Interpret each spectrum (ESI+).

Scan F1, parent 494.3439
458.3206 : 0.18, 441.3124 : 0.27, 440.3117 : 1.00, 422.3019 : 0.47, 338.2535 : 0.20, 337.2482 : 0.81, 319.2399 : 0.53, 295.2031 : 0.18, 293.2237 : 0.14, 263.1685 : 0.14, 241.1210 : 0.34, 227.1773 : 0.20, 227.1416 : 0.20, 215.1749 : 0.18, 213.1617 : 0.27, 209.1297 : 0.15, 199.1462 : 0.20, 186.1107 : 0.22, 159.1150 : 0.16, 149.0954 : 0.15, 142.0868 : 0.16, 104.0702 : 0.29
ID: Assigned ions: 422.3019 C28H40NO2+, 241.1210 C16H17O2+, 227.1416 C16H19O+, 213.1617 C16H21+, 186.1107 C9H16NO3+, 104.0702 C4H10NO2+. [M+H]+ of C28H47NO6; a weak lead is CCOC(=O)CNC(=O)CCC(C)C1CCC2C3C(O)CC4CC(O)CCC4(C)C3CC(O)C12C or something close to it. It comes off at 6.6 min.

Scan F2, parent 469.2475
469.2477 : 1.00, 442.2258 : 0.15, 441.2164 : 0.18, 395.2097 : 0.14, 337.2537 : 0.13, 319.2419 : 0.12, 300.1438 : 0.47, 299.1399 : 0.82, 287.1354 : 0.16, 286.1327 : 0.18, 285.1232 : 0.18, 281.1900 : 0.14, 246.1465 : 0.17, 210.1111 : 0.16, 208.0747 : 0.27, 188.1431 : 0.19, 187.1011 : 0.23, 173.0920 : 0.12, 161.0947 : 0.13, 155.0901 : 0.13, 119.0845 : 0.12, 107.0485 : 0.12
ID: Neutral losses: C2H4 to 441.2164. It comes off at 6.8 min.

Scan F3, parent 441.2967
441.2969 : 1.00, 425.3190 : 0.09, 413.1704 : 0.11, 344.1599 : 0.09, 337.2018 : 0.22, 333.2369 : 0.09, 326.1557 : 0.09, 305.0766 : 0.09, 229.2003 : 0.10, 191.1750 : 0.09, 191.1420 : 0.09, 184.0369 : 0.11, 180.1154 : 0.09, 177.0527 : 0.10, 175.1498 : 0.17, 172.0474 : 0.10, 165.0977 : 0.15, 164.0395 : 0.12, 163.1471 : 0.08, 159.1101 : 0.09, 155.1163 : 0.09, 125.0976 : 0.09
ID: Ion formula probably C26H42NaO4+. This ion alone may not settle the call. It comes off at 9.8 min.

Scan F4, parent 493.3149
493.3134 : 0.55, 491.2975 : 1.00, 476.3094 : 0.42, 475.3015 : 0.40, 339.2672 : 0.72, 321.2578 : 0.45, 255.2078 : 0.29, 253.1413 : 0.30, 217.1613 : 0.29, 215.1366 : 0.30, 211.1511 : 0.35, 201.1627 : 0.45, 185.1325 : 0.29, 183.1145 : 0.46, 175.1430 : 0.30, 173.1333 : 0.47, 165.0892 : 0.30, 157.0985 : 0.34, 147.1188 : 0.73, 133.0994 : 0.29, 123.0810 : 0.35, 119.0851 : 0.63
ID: Fragment formulas: 339.2672 C24H35O+, 201.1627 C15H21+, 119.0851 C9H11+. Ion formula probably C28H45O7+. It comes off at 7.5 min.

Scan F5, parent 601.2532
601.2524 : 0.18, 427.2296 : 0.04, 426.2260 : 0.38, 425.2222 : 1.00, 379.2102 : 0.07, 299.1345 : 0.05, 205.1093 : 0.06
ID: Ranked ion formulas (unconfirmed): C34H37N2O8+ (score 0.24, explains 86%). Neutral losses: C6H8O6 to 425.2222. It comes off at 5.8 min.

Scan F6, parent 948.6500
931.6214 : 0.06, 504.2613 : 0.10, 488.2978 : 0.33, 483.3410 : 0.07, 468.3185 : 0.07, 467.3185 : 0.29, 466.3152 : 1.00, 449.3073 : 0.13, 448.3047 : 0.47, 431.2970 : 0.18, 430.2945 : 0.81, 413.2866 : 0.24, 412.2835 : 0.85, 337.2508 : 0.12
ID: [2M+NH4]+ of C26H43NO6, probably glycocholic acid, CC(CCC(=O)NCC(=O)O)C1CCC2C3C(O)CC4CC(O)CCC4(C)C3CC(O)C12C. Likely class: Steroids and steroid derivatives. This ion alone may not settle the call. It comes off at 6.4 min.

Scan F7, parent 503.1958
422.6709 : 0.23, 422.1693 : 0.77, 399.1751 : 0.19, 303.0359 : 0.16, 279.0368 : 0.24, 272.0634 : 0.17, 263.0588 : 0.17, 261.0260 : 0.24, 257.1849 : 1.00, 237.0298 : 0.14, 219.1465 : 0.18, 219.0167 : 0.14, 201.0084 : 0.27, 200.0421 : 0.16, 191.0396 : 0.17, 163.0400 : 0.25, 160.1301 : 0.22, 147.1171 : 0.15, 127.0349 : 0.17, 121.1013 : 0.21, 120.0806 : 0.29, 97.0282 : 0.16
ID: Small ions: 147.1171 C11H15+, 121.1013 C9H13+, 120.0806 C8H10N+. It comes off at 5.7 min.

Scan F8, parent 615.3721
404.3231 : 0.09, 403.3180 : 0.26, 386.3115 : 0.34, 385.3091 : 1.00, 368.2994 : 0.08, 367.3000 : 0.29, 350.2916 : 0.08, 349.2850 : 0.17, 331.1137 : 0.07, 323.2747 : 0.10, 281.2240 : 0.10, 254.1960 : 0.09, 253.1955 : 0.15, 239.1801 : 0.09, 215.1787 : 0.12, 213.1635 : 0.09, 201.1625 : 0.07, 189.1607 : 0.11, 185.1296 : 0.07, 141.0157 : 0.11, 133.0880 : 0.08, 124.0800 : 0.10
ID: C32H55O11+; most likely C32H54O11 as [M+H]+. No structure assigned. Likely class: Steroids and steroid derivatives. A better scan would help confirm this. It comes off at 6.4 min.

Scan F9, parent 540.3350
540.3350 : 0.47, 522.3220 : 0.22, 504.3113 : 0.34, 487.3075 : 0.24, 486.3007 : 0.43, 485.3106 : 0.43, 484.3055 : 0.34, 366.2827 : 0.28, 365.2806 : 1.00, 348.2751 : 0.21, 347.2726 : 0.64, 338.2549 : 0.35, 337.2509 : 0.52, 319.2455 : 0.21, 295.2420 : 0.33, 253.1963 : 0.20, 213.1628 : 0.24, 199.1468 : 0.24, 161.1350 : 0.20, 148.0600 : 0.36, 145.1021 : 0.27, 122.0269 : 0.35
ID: Fragments: 486.3007 C29H44NO3S+, 365.2806 C26H37O+, 347.2726 C26H35+, 338.2549 C16H36NO6+, 148.0600 C5H10NO4+, 122.0269 C3H8NO2S+. Ion formula probably C29H50NO6S+. Likely class: Steroids and steroid derivatives. It comes off at 6.3 min.

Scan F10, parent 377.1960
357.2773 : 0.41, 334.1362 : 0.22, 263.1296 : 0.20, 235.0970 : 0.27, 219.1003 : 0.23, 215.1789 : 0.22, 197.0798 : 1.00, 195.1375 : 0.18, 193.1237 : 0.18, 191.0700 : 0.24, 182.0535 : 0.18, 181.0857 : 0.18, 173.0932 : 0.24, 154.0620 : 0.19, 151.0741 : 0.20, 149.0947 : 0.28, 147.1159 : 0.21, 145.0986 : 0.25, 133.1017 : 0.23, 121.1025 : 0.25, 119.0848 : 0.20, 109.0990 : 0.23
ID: Fragments: 197.0798 C10H13O4+, 149.0947 C10H13O+. C21H29O6+; most likely C21H28O6 as [M+H]+. No structure assigned. It comes off at 8.5 min.

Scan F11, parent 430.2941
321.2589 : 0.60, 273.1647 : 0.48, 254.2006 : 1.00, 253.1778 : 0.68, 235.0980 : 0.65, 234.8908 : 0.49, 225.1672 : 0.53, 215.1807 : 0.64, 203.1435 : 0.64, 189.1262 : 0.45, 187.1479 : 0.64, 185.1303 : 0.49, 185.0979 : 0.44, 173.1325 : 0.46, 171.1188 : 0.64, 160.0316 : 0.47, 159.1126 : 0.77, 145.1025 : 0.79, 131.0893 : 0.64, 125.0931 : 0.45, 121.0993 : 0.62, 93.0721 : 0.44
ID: Assigned ions: 321.2589 C24H33+, 253.1778 C15H25O3+, 203.1435 C14H19O+, 189.1262 C13H17O+, 187.1479 C14H19+, 173.1325 C13H17+. Ion formula probably C26H40NO4+. It comes off at 7.0 min.

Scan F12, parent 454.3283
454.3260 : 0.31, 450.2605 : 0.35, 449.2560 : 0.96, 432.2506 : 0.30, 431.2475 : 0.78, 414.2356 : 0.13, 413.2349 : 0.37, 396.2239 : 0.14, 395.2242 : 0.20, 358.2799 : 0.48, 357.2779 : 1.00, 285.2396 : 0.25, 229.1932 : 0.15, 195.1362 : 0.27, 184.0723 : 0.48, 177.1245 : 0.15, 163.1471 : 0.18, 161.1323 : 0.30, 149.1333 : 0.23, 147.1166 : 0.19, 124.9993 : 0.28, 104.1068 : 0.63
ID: Small ions: 163.1471 C12H19+, 161.1323 C12H17+, 147.1166 C11H15+, 104.1068 C5H14NO+. It comes off at 8.4 min.

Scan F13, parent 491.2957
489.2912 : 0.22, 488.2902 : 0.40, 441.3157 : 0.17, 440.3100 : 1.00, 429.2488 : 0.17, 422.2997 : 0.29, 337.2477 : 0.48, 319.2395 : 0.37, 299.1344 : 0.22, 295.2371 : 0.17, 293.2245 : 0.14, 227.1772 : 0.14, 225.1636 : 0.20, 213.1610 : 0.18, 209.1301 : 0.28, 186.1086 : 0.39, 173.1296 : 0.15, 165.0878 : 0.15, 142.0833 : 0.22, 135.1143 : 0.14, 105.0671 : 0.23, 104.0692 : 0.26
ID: Small ions: 104.0692 C4H10NO2+. It comes off at 6.6 min.

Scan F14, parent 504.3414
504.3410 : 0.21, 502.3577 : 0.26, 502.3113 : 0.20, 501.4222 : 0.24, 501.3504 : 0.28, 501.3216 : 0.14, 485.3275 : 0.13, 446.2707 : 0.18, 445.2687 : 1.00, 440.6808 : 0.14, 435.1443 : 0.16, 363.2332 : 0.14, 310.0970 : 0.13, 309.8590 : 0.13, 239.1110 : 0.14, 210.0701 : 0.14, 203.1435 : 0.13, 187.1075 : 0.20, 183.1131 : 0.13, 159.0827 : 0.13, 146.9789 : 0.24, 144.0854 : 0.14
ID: Ion formula C24H52NNaO6P+; adduct and structure open. A better scan would help confirm this. It comes off at 9.4 min.

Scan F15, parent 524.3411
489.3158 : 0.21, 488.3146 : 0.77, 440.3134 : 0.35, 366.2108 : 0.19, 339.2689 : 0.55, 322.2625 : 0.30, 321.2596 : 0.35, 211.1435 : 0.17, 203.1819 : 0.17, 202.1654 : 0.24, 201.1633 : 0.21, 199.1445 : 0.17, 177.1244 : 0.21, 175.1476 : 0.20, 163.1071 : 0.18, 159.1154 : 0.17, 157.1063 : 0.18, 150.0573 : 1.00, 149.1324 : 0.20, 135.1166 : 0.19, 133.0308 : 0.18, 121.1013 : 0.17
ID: Assigned ions: 488.3146 C29H46NO3S+, 440.3134 C28H42NO3+, 321.2596 C21H37S+, 201.1633 C15H21+, 150.0573 C5H12NO2S+, 149.1324 C11H17+. [M+H]+ of C29H49NO5S; a weak lead is Met-CDCA, CSCCC(NC(=O)CCC(C)C1CCC2C3C(O)CC4CC(O)CCC4(C)C3CCC12C)C(=O)O or something close to it. Likely class: Steroids and steroid derivatives. It comes off at 8.1 min.
Possible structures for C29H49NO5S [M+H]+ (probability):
- Met-CDCA, CSCCC(NC(=O)CCC(C)C1CCC2C3C(O)CC4CC(O)CCC4(C)C3CCC12C)C(=O)O: 0.16
- Met-DCA, CSCCC(NC(=O)CCC(C)C1CCC2C3CCC4CC(O)CCC4(C)C3CC(O)C12C)C(=O)O: 0.05
- other: 0.79

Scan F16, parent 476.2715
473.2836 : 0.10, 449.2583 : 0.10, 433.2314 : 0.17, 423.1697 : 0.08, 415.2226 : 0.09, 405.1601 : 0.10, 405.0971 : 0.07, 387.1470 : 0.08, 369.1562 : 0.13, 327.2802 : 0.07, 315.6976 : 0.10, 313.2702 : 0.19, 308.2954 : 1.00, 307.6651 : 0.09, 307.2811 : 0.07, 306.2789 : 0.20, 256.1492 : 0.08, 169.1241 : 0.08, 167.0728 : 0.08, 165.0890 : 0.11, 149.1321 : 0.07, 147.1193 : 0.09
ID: Probably LPE 16:0, C21H44NO7P, as [M+Na]+. A better scan would help confirm this. It comes off at 9.1 min.

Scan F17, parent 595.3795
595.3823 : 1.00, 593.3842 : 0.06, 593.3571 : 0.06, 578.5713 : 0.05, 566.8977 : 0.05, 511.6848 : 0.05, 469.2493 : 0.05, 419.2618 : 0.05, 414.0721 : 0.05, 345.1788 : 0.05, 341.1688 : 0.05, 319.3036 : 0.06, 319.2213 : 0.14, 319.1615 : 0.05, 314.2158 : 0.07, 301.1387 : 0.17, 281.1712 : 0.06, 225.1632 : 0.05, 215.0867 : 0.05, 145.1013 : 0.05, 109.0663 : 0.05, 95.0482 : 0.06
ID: Small ions: 145.1013 C11H13+. It comes off at 10.0 min.

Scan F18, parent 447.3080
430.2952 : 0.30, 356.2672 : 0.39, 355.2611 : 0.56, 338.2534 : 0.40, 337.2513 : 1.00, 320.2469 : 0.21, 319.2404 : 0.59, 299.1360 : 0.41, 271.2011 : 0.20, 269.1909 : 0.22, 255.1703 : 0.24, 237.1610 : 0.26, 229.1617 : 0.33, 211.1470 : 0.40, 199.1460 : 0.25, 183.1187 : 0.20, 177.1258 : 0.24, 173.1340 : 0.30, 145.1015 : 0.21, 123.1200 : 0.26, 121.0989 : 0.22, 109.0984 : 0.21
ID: Ion formula probably C27H43O5+. A better scan would help confirm this. Some main peaks are unassigned, so the spectrum may be mixed. It comes off at 6.8 min.

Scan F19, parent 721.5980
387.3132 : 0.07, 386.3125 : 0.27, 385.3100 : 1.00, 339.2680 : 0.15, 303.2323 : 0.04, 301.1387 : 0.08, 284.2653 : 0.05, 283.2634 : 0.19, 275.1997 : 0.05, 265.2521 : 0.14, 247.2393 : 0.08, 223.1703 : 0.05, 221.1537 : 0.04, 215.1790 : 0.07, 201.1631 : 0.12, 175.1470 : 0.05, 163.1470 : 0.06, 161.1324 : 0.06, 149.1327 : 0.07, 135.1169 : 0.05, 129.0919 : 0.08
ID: Small ions: 161.1324 C12H17+, 149.1327 C11H17+. It comes off at 10.3 min.

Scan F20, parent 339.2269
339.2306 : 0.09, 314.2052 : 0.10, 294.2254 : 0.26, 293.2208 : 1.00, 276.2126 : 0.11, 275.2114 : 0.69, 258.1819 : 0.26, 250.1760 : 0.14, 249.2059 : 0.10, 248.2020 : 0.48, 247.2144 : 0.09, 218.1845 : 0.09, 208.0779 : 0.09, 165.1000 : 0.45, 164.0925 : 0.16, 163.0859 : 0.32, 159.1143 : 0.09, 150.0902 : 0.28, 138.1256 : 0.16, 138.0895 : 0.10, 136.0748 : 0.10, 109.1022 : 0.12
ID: Main product ions: 293.2208 C17H29N2O2+, 275.2114 C17H27N2O+. C18H31N2O4+; most likely C18H30N2O4 as [M+H]+. No structure assigned. It comes off at 6.1 min.

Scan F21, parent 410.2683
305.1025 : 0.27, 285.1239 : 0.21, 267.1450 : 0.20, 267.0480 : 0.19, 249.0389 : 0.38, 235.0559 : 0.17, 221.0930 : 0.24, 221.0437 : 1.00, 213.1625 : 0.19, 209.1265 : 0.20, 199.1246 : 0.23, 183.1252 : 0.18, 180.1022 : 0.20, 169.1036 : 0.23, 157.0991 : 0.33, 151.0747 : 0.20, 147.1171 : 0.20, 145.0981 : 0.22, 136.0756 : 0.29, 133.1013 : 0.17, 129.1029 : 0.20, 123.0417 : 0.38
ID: Small ions: 147.1171 C11H15+, 133.1013 C10H13+, 129.1029 C6H13N2O+. It comes off at 6.3 min.

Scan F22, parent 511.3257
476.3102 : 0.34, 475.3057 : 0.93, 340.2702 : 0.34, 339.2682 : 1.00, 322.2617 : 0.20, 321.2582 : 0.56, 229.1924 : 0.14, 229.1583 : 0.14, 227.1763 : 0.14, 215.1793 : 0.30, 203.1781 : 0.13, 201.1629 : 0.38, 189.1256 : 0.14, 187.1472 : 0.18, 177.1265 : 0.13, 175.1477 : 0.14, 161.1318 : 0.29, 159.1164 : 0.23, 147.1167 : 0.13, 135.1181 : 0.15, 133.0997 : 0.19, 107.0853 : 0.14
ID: Ion formula probably C28H47O8+. This ion alone may not settle the call. It comes off at 7.5 min.

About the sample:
Organisms in the study include: Homo sapiens, Rattus norvegicus
Mass spectrometer: maXis
Preparation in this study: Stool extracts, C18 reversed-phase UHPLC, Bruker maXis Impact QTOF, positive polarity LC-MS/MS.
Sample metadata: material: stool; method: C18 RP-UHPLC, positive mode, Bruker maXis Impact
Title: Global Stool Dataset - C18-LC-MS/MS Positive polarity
